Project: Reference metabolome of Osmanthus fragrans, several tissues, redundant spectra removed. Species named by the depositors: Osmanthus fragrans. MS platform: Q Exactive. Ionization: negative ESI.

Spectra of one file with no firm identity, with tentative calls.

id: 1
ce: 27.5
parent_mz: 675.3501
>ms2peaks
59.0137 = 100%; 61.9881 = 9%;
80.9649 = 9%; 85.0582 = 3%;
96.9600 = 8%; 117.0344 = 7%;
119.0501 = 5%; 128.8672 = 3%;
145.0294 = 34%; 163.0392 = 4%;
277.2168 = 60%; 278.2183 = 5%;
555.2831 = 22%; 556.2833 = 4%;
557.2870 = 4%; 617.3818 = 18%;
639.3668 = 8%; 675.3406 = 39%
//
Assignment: By mass alone: 117.0344 C8H5O-, 59.0137 C2H3O2-.

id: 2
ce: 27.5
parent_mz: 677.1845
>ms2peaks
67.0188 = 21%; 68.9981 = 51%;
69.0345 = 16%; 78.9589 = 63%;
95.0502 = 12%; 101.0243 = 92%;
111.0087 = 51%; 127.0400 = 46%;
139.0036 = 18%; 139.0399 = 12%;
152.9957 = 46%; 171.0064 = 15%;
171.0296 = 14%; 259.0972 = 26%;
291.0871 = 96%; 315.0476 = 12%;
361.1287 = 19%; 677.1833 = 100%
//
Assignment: By mass alone: 139.0399 C7H7O3-, 127.0400 C6H7O3-, 111.0087 C5H3O3-, 101.0243 C4H5O3-, 95.0502 C6H7O-, 69.0345 C4H5O-, 67.0188 C4H3O-.

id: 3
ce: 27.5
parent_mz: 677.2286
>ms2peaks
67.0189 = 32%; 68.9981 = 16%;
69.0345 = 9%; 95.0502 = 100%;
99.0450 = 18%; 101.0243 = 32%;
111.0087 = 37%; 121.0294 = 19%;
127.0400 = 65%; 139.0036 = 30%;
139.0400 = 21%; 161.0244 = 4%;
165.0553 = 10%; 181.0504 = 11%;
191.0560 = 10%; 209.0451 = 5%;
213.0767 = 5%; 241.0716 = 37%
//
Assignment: By mass alone: 139.0400 C7H7O3-, 127.0400 C6H7O3-, 121.0294 C7H5O2-, 111.0087 C5H3O3-, 101.0243 C4H5O3-, 99.0450 C5H7O2-, 95.0502 C6H7O-, 67.0189 C4H3O-.

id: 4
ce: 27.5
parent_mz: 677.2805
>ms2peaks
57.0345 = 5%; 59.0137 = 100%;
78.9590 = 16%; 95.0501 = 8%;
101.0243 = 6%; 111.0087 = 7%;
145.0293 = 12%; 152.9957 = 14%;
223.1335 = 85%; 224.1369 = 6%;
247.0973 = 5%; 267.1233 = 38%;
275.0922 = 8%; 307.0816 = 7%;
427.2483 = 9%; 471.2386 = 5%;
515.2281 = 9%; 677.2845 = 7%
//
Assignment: By mass alone: 111.0087 C5H3O3-, 101.0243 C4H5O3-, 95.0501 C6H7O-, 59.0137 C2H3O2-, 57.0345 C3H5O-.

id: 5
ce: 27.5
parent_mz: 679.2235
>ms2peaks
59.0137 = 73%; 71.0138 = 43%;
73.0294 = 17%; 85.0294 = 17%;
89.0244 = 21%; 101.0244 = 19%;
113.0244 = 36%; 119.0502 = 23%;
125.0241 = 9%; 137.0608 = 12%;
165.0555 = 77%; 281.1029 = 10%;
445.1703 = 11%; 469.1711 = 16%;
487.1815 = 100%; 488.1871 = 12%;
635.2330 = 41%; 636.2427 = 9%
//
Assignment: By mass alone: 119.0502 C8H7O-, 113.0244 C5H5O3-, 101.0244 C4H5O3-, 89.0244 C3H5O3-, 85.0294 C4H5O2-, 73.0294 C3H5O2-, 71.0138 C3H3O2-, 59.0137 C2H3O2-.

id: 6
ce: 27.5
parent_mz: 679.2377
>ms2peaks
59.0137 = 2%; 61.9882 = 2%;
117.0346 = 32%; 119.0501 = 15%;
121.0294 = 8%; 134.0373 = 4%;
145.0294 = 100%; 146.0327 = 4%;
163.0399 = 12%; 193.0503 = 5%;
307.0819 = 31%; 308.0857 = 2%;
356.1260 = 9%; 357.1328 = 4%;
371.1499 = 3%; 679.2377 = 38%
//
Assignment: By mass alone: 119.0501 C8H7O-.

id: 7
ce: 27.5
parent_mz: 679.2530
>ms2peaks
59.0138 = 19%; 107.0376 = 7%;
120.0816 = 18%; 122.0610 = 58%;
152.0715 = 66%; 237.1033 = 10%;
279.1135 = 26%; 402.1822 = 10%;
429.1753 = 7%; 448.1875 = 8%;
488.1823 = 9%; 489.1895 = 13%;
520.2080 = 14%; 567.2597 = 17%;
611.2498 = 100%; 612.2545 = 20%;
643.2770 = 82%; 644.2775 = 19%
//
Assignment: Losses from the precursor: HCl to 643.2770. By mass alone: 122.0610 C7H8NO-, 59.0138 C2H3O2-.

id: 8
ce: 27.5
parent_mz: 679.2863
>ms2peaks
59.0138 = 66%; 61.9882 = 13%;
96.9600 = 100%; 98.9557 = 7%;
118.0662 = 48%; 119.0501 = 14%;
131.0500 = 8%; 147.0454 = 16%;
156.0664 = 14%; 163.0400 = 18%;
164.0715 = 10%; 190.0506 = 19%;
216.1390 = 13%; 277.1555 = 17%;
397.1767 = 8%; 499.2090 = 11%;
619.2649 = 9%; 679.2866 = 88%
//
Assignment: By mass alone: 119.0501 C8H7O-, 118.0662 C8H8N-, 59.0138 C2H3O2-.
